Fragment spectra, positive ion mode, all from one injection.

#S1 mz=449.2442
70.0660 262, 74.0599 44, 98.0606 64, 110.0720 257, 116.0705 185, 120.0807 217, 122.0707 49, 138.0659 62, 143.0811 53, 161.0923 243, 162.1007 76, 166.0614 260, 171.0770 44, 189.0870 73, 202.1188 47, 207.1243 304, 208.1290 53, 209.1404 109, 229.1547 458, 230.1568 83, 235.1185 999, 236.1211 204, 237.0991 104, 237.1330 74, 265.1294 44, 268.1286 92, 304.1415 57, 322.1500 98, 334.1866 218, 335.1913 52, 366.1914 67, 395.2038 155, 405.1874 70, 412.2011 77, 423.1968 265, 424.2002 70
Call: Likely magnesium adduct ion: MgC17H37N4O8+. Retention time: 3.7 min.

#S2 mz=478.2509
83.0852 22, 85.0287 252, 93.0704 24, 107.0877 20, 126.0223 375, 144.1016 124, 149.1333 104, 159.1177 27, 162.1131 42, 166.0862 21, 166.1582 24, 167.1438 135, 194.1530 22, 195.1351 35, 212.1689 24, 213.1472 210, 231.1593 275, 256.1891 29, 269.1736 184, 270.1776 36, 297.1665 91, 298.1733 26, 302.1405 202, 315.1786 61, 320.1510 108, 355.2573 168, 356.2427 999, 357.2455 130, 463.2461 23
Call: Small ions: 167.1438 C11H19O+, 149.1333 C11H17+, 85.0287 C4H5O2+. Retention time: 3.7 min.

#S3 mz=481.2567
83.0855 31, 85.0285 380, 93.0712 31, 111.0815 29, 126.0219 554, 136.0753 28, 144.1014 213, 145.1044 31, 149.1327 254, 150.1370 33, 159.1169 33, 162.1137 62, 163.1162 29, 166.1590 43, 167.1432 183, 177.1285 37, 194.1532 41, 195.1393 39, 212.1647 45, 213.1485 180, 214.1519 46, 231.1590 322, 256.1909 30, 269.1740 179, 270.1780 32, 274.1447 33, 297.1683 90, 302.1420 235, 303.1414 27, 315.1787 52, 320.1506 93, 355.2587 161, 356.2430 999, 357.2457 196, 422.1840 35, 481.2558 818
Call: Small ions: 162.1137 C7H16NO3+, 149.1327 C11H17+, 85.0285 C4H5O2+. Retention time: 3.8 min.

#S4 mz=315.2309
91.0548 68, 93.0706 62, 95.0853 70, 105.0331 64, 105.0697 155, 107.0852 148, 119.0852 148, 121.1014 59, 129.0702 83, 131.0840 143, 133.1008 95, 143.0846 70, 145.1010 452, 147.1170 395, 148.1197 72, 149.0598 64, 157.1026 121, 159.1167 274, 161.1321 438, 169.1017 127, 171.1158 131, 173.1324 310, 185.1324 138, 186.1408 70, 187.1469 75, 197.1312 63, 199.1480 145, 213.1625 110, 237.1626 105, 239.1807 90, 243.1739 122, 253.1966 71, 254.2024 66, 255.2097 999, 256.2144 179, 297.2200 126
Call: Mass differences fit H2O to 297.2200, C2H4O2 to 255.2097. Small ions: 173.1324 C13H17+, 169.1017 C13H13+, 147.1170 C11H15+, 129.0702 C10H9+, 121.1014 C9H13+, 105.0697 C8H9+, 95.0853 C7H11+, 93.0706 C7H9+, 91.0548 C7H7+. Retention time: 3.8 min.

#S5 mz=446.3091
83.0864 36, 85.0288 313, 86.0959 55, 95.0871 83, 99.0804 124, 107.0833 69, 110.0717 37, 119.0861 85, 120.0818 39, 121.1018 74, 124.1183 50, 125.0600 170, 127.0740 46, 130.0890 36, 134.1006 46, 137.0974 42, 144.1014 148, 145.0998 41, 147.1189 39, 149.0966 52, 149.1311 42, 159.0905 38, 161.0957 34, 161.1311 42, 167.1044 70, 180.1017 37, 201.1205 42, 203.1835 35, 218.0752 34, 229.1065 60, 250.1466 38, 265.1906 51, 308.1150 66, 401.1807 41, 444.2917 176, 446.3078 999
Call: Small ions: 149.0966 C10H13O+, 125.0600 C7H9O2+, 121.1018 C9H13+, 120.0818 C8H10N+, 119.0861 C9H11+, 110.0717 C5H8N3+, 85.0288 C4H5O2+, 83.0864 C6H11+. Retention time: 3.8 min.

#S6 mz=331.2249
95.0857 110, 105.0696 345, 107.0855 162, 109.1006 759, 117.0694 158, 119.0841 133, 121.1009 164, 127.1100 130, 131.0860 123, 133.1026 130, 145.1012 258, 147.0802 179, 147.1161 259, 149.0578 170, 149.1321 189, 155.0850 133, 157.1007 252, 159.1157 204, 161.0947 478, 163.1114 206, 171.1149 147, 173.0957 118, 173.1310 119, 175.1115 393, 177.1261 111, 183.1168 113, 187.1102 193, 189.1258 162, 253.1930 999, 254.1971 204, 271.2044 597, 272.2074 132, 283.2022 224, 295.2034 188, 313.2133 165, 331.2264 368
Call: Mass differences fit 2 H2O to 295.2034, C2H4O2 to 271.2044. Small ions: 145.1012 C11H13+, 131.0860 C10H11+, 107.0855 C8H11+, 105.0696 C8H9+, 95.0857 C7H11+. Retention time: 3.9 min.

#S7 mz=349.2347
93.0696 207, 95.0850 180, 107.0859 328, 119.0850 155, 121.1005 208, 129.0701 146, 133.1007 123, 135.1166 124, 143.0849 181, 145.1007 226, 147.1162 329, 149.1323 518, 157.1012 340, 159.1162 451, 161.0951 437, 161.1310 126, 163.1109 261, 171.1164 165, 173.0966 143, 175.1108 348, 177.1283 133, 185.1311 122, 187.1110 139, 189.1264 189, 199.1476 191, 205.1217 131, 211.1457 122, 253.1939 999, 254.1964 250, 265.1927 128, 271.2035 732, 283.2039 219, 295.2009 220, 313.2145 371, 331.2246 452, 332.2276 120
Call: Ranked ion formulas (unconfirmed): C19H34NaO4+ (59% of fragment height). Mass differences fit H2O to 331.2246, 2 H2O to 313.2145. Small ions: 149.1323 C11H17+, 135.1166 C10H15+, 129.0701 C10H9+, 107.0859 C8H11+, 93.0696 C7H9+. Retention time: 3.9 min.

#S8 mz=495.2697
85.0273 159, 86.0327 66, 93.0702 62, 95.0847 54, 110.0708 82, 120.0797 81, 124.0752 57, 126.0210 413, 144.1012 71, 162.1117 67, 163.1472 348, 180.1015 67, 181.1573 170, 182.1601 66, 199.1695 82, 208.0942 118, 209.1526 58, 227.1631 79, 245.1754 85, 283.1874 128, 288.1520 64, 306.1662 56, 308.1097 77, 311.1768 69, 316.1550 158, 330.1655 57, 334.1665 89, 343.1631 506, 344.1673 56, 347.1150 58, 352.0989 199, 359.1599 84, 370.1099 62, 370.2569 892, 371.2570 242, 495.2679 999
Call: Small ions: 93.0702 C7H9+. Retention time: 4.0 min.

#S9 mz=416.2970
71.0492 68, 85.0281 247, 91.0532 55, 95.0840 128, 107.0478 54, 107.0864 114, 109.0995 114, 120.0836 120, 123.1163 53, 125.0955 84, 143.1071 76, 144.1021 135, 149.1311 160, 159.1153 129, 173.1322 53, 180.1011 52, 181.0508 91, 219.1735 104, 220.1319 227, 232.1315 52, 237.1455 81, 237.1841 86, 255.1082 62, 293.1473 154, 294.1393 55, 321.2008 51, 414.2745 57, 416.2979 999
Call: Small ions: 143.1071 C8H15O2+, 107.0864 C8H11+, 85.0281 C4H5O2+, 71.0492 C4H7O+. Retention time: 4.0 min.

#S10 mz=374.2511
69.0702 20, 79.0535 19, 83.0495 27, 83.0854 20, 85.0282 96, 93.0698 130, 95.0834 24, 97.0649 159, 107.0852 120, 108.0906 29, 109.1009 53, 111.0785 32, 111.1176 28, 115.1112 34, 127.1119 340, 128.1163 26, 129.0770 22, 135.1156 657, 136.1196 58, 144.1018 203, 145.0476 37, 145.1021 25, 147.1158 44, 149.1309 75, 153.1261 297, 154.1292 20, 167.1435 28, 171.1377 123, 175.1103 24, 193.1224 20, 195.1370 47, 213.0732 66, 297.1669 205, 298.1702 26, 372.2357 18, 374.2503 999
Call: Small ions: 109.1009 C8H13+, 93.0698 C7H9+, 85.0282 C4H5O2+. Retention time: 4.0 min.

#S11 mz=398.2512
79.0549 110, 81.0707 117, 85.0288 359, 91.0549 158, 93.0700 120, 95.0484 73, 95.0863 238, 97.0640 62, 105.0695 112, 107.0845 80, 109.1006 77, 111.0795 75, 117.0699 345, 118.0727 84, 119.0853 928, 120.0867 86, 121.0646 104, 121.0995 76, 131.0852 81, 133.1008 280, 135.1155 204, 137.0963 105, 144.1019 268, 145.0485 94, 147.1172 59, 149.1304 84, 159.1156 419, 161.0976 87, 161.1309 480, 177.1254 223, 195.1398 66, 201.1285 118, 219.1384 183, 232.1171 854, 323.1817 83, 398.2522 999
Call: Small ions: 147.1172 C11H15+, 119.0853 C9H11+, 117.0699 C9H9+, 95.0863 C7H11+, 93.0700 C7H9+, 91.0549 C7H7+, 85.0288 C4H5O2+, 81.0707 C6H9+, 79.0549 C6H7+. Retention time: 4.0 min.

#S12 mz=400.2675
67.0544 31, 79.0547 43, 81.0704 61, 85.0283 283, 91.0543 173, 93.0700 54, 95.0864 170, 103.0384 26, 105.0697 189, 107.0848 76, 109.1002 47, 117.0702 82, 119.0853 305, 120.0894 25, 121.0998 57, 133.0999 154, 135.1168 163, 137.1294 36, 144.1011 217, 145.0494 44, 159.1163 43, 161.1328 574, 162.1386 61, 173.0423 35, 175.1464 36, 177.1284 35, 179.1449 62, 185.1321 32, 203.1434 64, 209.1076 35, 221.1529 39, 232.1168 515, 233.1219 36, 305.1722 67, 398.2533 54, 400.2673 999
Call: Small ions: 161.1328 C12H17+, 135.1168 C10H15+, 119.0853 C9H11+, 117.0702 C9H9+, 105.0697 C8H9+, 95.0864 C7H11+, 93.0700 C7H9+, 91.0543 C7H7+, 85.0283 C4H5O2+, 81.0704 C6H9+, 79.0547 C6H7+, 67.0544 C5H7+. Retention time: 4.0 min.

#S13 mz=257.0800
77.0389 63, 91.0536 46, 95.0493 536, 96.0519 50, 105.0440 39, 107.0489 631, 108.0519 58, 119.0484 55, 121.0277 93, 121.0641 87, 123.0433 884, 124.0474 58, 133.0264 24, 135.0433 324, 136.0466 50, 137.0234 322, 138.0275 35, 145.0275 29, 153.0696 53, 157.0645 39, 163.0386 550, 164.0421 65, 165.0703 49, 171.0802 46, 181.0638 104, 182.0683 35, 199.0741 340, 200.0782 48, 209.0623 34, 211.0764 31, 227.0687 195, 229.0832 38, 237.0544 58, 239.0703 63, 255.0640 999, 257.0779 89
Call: Tentative composition C15H13O4+. This scan alone may not settle the call. Retention time: 4.0 min.

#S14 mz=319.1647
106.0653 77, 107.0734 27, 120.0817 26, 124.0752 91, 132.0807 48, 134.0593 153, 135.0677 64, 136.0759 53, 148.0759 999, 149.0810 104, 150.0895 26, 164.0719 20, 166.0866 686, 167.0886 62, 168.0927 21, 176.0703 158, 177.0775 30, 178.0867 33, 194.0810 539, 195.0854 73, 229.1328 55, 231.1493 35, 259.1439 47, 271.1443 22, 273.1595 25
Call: Likely formula C17H22N2O4 ([M+H]+, ion C17H23N2O4+). Retention time: 4.1 min.
Assigned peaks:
  194.0810: C10H12NO3+
  176.0703: C10H10NO2+
  166.0866: C9H12NO2+
  148.0759: C9H10NO+
  136.0759: C8H10NO+
  132.0807: C9H10N+
  124.0752: C7H10NO+
  106.0653: C7H8N+

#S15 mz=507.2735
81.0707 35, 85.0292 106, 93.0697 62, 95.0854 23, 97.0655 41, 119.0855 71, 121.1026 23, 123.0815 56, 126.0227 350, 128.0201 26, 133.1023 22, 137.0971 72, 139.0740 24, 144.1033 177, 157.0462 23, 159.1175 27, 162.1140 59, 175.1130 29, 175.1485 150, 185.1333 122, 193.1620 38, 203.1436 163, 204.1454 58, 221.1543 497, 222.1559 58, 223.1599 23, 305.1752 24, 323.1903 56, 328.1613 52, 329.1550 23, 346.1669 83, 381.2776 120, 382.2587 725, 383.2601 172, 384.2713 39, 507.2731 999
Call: Tentative composition C23H43N2O8S+. Retention time: 4.1 min.
Assigned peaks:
  507.2731: C23H43N2O8S+ precursor
  382.2587: C21H36NO5+
  381.2776: C21H37N2O4+
  323.1903: C15H31O5S+
  221.1543: C14H21O2+
  203.1436: C14H19O+
  185.1333: C14H17+
  175.1485: C13H19+
  162.1140: C7H16NO3+
  144.1033: C7H14NO2+
  137.0971: C9H13O+
  126.0227: C2H8NO3S+
  123.0815: C8H11O+
  119.0855: C9H11+
  97.0655: C6H9O+
  93.0697: C7H9+
  85.0292: C4H5O2+
  81.0707: C6H9+

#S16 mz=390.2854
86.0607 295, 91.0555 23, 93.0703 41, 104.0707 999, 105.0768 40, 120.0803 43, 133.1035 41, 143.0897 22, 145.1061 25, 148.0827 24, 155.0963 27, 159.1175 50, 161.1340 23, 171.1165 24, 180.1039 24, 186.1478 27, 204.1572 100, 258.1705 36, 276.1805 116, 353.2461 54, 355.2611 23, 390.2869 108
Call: Ranked ion formulas (unconfirmed): C20H40NO6+ (49% of fragment height). Under C20H40NO6+: main product ions: 276.1805 C13H26NO5+, 159.1175 C12H15+, 93.0703 C7H9+. Retention time: 4.2 min.

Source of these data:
Sample origin: Acinonyx jubatus
Mass spectrometer: maXis
Preparation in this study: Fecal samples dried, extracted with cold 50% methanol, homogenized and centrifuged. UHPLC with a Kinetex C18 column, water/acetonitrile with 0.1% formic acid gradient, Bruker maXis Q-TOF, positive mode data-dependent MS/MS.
This injection: extract: 50% methanol; method: C18 UHPLC, maXis Q-TOF, positive mode; treatment: beef-only diet; material: feces
Study: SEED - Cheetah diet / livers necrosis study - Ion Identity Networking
